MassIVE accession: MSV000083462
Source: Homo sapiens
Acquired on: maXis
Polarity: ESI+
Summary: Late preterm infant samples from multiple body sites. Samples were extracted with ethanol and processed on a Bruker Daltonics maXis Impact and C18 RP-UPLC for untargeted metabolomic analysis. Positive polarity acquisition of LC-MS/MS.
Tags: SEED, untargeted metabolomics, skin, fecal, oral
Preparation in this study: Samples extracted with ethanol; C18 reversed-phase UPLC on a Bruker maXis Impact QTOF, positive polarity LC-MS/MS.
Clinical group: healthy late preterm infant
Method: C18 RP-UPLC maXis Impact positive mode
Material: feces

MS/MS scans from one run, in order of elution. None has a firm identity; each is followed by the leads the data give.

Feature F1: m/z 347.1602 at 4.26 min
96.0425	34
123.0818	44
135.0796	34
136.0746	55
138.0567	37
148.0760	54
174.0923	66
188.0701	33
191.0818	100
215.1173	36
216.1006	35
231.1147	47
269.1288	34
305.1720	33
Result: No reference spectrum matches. No confident formula. Mass differences fit C5H8O4 to 215.1173. By mass alone: 123.0818 C8H11O+.

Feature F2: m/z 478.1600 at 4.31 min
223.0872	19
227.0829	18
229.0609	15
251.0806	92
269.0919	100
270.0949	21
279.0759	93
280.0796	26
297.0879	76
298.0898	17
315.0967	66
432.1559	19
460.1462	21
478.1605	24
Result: Ion formula probably C25H24N3O7+.
Peaks:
  478.1605 precursor
  460.1462 C25H22N3O6+
  432.1559 C24H22N3O5+
  315.0967 C16H15N2O5+
  297.0879 C16H13N2O4+
  279.0759 C16H11N2O3+
  269.0919 C15H13N2O3+
  251.0806 C15H11N2O2+
  229.0609 C12H9N2O3+
  227.0829 C13H11N2O2+
  223.0872 C14H11N2O+

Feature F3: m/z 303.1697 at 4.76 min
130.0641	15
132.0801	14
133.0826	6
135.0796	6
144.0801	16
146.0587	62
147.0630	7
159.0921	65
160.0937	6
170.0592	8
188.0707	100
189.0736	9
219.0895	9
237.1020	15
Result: C17H23N2O3+; most likely C17H22N2O3 as [M+H]+. No structure assigned. Likely class: Carboxylic acids and derivatives.
Candidates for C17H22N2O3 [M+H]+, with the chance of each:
  2-(hexanoylamino)-3-(1H-indol-3-yl)propanoic acid, CCCCCC(=O)NC(Cc1c[nH]c2ccccc12)C(=O)O (in silico) 9%
  3-(1H-indol-3-yl)-2-(3-methylpentanoylamino)propanoic acid, CCC(C)CC(=O)NC(Cc1c[nH]c2ccccc12)C(=O)O 8%
  CC(C)C(C)C(=O)NC(Cc1c[nH]c2ccccc12)C(=O)O 7%
  something else 76%
Peaks:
  237.1020 C15H13N2O+
  188.0707 C11H10NO2+
  170.0592 C11H8NO+
  159.0921 C10H11N2+
  146.0587 C9H8NO+
  144.0801 C10H10N+
  135.0796 C9H11O+
  132.0801 C9H10N+
  130.0641 C9H8N+

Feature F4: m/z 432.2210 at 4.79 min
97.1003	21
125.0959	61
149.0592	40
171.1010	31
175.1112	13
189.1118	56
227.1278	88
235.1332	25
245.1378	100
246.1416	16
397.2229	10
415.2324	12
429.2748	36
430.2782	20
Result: C20H34NO9+; most likely C20H30O9 as [M+NH4]+. No structure assigned. Another ion of the same compound would help confirm this.
Peaks:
  245.1378 C12H21O5+
  235.1332 C14H19O3+
  227.1278 C12H19O4+
  189.1118 C9H17O4+
  175.1112 C12H15O+
  171.1010 C9H15O3+
  149.0592 C9H9O2+
  125.0959 C8H13O+
  97.1003 C7H13+

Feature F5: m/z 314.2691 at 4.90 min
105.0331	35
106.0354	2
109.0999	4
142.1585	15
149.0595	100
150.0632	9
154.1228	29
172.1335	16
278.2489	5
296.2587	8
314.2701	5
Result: Composition C18H36NO3+; not identified further.

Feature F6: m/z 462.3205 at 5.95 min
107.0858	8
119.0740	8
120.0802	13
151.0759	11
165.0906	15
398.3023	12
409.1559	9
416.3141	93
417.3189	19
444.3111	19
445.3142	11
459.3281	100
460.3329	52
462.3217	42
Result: Ion formula probably C27H44NO5+.

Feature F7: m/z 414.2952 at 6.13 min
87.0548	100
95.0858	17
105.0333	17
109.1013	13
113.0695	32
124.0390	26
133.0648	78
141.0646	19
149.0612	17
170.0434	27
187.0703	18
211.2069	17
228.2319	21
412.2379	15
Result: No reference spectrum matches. Tentative formulas, best first: C21H40N3O5+ (score 0.17, explains 84%). By mass alone: 109.1013 C8H13+, 95.0858 C7H11+, 87.0548 C3H7N2O+.

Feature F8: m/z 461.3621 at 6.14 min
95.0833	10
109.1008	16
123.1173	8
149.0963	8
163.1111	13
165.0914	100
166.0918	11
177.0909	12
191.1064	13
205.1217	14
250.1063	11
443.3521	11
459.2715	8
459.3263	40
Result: C29H49O4+; most likely C29H48O4 as [M+H]+. No structure assigned.
Candidates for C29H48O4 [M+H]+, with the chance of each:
  13'-carboxy-alpha-tocopherol, Cc1c(C)c2c(c(C)c1O)CCC(C)(CCCC(C)CCCC(C)CCCC(C)C(=O)O)O2 40%
  something else 60%
Peaks:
  443.3521 C29H47O3+
  205.1217 C13H17O2+
  191.1064 C12H15O2+
  177.0909 C11H13O2+
  165.0914 C10H13O2+
  163.1111 C11H15O+
  149.0963 C10H13O+
  123.1173 C9H15+
  109.1008 C8H13+

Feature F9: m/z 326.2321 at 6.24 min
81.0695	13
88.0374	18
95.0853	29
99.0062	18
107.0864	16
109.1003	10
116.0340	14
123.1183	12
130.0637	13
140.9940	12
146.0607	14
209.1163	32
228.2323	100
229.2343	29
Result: Ion formula probably C18H32NO4+.
Peaks:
  228.2323 C14H30NO+
  209.1163 C12H17O3+
  146.0607 C9H8NO+
  130.0637 C9H8N+
  123.1183 C9H15+
  116.0340 C4H6NO3+
  109.1003 C8H13+
  107.0864 C8H11+
  99.0062 C4H3O3+
  95.0853 C7H11+
  81.0695 C6H9+

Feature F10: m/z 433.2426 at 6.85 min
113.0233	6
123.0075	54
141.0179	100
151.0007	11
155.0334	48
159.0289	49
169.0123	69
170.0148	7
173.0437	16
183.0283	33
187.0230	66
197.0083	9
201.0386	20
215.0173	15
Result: C21H37O9+; most likely C21H36O9 as [M+H]+. No structure assigned.
Peaks:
  215.0173 C8H7O7+
  201.0386 C8H9O6+
  197.0083 C8H5O6+
  187.0230 C7H7O6+
  183.0283 C8H7O5+
  173.0437 C7H9O5+
  169.0123 C7H5O5+
  159.0289 C6H7O5+
  155.0334 C7H7O4+
  141.0179 C6H5O4+
  113.0233 C5H5O3+

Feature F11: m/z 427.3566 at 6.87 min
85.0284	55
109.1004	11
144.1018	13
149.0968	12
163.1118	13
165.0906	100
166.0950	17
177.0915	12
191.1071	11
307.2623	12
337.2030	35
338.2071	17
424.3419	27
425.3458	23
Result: Ion formula probably C29H47O2+.
Candidates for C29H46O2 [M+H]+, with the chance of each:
  CC(C)=CCCC(C)=CCCC(C)CCCC1(C)CCc2c(C)c(O)c(C)c(C)c2O1 9%
  Cc1c(C)c2c(c(C)c1O)CCC(C)(CCCC(C)CC=CC(C)C=CCC(C)C)O2 3%
  CC(C)=CCCC(C)CCCC(C)=CCCC1(C)CCc2c(C)c(O)c(C)c(C)c2O1 (in silico) 3%
  something else 85%
Peaks:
  307.2623 C20H35O2+
  191.1071 C12H15O2+
  177.0915 C11H13O2+
  165.0906 C10H13O2+
  163.1118 C11H15O+
  149.0968 C10H13O+
  109.1004 C8H13+
  85.0284 C4H5O2+

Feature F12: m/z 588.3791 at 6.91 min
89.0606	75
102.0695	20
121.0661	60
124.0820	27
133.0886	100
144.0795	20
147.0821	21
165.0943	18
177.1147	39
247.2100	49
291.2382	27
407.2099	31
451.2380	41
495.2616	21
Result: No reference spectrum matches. No confident formula. By mass alone: 89.0606 C4H9O2+.

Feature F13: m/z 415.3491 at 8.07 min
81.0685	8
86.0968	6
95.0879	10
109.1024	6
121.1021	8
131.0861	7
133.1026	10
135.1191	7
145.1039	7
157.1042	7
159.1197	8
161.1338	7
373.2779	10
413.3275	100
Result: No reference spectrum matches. No confident formula. By mass alone: 131.0861 C10H11+, 121.1021 C9H13+, 109.1024 C8H13+, 86.0968 C5H12N+.

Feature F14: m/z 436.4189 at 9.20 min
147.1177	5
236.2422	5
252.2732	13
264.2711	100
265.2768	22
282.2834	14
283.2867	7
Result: Ion formula probably C28H54NO2+. This scan alone may not settle the call.

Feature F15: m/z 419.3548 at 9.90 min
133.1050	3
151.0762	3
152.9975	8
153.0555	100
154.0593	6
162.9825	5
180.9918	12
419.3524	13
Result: C27H47O3+; most likely C27H46O3 as [M+H]+. No structure assigned. This scan alone may not settle the call.
Candidates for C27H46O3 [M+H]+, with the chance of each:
  CCCCCCCCCCCCCCCCCCCCC1=CC(=O)C=C(OC)C1=O (in silico) 7%
  COc1c(O)cc(O)cc1CCC(C)CCCC(C)CCCC(C)CCC=C(C)C 3%
  something else 90%
Peaks:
  419.3524 precursor
  153.0555 C8H9O3+

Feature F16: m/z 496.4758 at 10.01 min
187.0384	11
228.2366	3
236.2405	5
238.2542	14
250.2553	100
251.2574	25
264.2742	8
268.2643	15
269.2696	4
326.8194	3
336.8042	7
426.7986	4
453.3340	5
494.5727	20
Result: Composition C31H62NO3+; not identified further.

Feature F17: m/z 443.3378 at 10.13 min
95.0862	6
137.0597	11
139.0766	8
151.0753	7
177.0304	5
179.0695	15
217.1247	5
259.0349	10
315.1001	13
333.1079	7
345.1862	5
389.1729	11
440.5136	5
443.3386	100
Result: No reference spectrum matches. No confident formula. By mass alone: 95.0862 C7H11+.

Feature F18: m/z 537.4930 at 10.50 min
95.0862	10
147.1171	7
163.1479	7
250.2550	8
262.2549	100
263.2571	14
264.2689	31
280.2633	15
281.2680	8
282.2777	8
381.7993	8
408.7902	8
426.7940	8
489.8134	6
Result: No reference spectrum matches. No confident formula. By mass alone: 147.1171 C11H15+, 95.0862 C7H11+.

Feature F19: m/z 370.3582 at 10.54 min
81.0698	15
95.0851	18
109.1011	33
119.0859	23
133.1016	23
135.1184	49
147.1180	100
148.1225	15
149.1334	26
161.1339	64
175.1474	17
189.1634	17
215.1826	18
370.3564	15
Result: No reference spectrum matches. No confident formula. By mass alone: 149.1334 C11H17+, 133.1016 C10H13+, 119.0859 C9H11+, 109.1011 C8H13+, 81.0698 C6H9+.

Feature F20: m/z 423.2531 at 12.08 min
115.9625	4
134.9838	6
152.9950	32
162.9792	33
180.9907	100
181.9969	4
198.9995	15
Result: [M+H]+ of C20H39O7P; best candidate, uncertain: dibutyl 2-dibutoxyphosphorylbutanedioate, CCCCOC(=O)CC(C(=O)OCCCC)P(=O)(OCCCC)OCCCC. This scan alone may not settle the call.
Candidates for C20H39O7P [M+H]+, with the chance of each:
  dibutyl 2-dibutoxyphosphorylbutanedioate, CCCCOC(=O)CC(C(=O)OCCCC)P(=O)(OCCCC)OCCCC 55%
  something else 45%
Peaks:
  198.9995 C4H8O7P+
  180.9907 C4H6O6P+
  162.9792 C4H4O5P+
  152.9950 C3H6O5P+
  134.9838 C3H4O4P+
